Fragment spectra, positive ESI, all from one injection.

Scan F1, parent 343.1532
Mz 89.061 Int 283
Mz 105.034 Int 7178 [C7H5O+]
Mz 106.037 Int 489
Mz 163.075 Int 10000 [C10H11O2+]
Mz 164.079 Int 1159
Interpretation: [M+H]+ of C20H22O5; probably Di(propylene glycol) dibenzoate, CC(COCC(C)OC(=O)c1ccccc1)OC(=O)c1ccccc1 or a near isomer. Likely class: Benzene and substituted derivatives. RT 396 s.
Structure candidates for C20H22O5 [M+H]+, most likely first: Di(propylene glycol) dibenzoate, CC(COCC(C)OC(=O)c1ccccc1)OC(=O)c1ccccc1 (0.31); 2-(2-benzoyloxypropoxy)propyl benzoate, CC(COC(=O)c1ccccc1)OCC(C)OC(=O)c1ccccc1 (0.11); 3-(3-benzoyloxypropoxy)propyl benzoate, O=C(OCCCOCCCOC(=O)c1ccccc1)c1ccccc1 (0.10); 2-(1-benzoyloxypropan-2-yloxy)propyl benzoate, CC(COC(=O)c1ccccc1)OC(C)COC(=O)c1ccccc1 (0.09); none of these (0.39)

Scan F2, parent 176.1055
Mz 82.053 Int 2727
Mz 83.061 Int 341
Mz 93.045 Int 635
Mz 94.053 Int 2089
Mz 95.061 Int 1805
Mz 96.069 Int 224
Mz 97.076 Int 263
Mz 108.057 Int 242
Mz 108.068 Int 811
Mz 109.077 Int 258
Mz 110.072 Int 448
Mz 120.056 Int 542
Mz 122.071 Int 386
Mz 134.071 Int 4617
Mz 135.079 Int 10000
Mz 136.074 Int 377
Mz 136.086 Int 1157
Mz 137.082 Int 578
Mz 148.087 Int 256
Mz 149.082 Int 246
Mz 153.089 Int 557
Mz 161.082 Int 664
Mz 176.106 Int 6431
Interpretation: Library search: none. No confident formula. Low-mass fragments fit 137.082 C6H9N4+, 134.071 C7H8N3+, 120.056 C6H6N3+. RT 394 s.

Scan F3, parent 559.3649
Mz 85.076 Int 10000 [C4H9N2+]
Mz 85.102 Int 218
Mz 86.081 Int 568
Mz 87.092 Int 4976 [C4H11N2+]
Mz 89.060 Int 1818
Mz 133.087 Int 953
Mz 177.114 Int 248
Mz 239.150 Int 331
Mz 251.050 Int 220
Mz 279.031 Int 673
Mz 307.112 Int 251
Mz 363.178 Int 499
Mz 463.399 Int 1522
Interpretation: Ion formula probably C32H52N2O4P+. Another ion of the same compound would help confirm this. RT 398 s.

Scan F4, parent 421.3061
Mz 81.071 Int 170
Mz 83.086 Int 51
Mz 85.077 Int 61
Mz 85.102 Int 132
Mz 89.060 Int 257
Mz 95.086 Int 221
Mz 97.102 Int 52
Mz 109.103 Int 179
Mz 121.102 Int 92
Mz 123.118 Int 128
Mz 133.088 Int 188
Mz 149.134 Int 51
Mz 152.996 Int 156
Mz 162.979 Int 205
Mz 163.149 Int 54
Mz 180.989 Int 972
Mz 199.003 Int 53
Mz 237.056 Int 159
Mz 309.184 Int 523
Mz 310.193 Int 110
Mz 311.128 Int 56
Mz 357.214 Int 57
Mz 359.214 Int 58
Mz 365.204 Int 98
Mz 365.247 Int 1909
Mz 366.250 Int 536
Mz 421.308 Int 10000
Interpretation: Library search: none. No confident formula. Low-mass fragments fit 95.086 C7H11+, 89.060 C4H9O2+. RT 395 s.

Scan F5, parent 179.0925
Mz 81.045 Int 565 [C4H5N2+]
Mz 83.061 Int 375
Mz 95.061 Int 2493 [C5H7N2+]
Mz 96.056 Int 814 [C4H6N3+]
Mz 97.040 Int 317
Mz 97.076 Int 1226 [C5H9N2+]
Mz 98.072 Int 337
Mz 99.056 Int 296
Mz 109.076 Int 452 [C6H9N2+]
Mz 110.071 Int 1694 [C5H8N3+]
Mz 111.080 Int 338
Mz 111.092 Int 839 [C6H11N2+]
Mz 111.968 Int 274
Mz 112.087 Int 1331 [C5H10N3+]
Mz 116.972 Int 826
Mz 120.056 Int 674 [C6H6N3+]
Mz 121.076 Int 446 [C7H9N2+]
Mz 122.071 Int 911 [C6H8N3+]
Mz 123.092 Int 404
Mz 124.087 Int 354
Mz 134.071 Int 308
Mz 136.087 Int 1935 [C7H10N3+]
Mz 137.082 Int 10000 [C6H9N4+]
Mz 137.105 Int 661
Mz 138.067 Int 517
Mz 138.086 Int 634
Mz 138.102 Int 1959
Mz 139.061 Int 963 [C5H7N4O+]
Mz 139.097 Int 1089
Mz 139.987 Int 308
Mz 155.974 Int 391
Mz 161.082 Int 737 [C8H9N4+]
Mz 162.102 Int 768
Mz 163.097 Int 479
Mz 164.118 Int 301
Mz 179.093 Int 2118 [precursor]
Interpretation: Likely formula C8H10N4O ([M+H]+, ion C8H11N4O+). RT 403 s.

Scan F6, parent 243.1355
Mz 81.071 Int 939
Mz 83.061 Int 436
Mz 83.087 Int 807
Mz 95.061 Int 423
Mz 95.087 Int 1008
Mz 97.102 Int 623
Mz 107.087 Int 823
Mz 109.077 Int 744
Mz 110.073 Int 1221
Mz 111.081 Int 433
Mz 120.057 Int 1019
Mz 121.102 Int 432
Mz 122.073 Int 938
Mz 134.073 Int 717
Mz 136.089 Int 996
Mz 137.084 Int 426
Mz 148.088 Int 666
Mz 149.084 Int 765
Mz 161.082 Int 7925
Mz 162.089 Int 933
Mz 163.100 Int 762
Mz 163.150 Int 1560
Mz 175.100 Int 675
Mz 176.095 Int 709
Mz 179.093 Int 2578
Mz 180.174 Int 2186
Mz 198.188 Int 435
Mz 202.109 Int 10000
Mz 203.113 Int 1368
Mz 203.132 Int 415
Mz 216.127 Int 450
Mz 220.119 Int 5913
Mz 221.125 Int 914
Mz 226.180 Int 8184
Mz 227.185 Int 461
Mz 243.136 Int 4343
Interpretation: The ion is C12H15N6+. Another ion of the same compound would help confirm this. Much of the strong signal is not assigned to this ion. RT 406 s.

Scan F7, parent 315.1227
Mz 105.034 Int 1780 [C7H5O+]
Mz 149.060 Int 10000 [C9H9O2+]
Mz 150.063 Int 1082
Interpretation: Tentatively Diethylene glycol dibenzoate, O=C(OCCOCCOC(=O)c1ccccc1)c1ccccc1 (C18H18O5, [M+H]+). RT 406 s.
Structure candidates for C18H18O5 [M+H]+, most likely first: Diethylene glycol dibenzoate, O=C(OCCOCCOC(=O)c1ccccc1)c1ccccc1 (0.57); none of these (0.43)

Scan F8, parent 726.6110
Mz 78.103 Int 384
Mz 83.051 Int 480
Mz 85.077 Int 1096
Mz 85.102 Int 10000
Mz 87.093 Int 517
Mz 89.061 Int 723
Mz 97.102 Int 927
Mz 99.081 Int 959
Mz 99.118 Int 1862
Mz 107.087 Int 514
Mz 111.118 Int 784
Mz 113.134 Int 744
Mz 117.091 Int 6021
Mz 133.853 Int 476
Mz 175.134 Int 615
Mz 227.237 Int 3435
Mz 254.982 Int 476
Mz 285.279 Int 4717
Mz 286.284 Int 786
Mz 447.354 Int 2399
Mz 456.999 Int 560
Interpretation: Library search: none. No confident formula. Low-mass fragments fit 117.091 C6H13O2+, 85.102 C6H13+. RT 404 s.

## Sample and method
Source given for the study: drinking fountain
Mass spectrometer: Q Exactive
Preparation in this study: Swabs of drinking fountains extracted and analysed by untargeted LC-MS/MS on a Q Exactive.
Material: drinking fountain swab
Setting: public drinking fountain
Project: Wide MS Course Human Habitat Group 5
MassIVE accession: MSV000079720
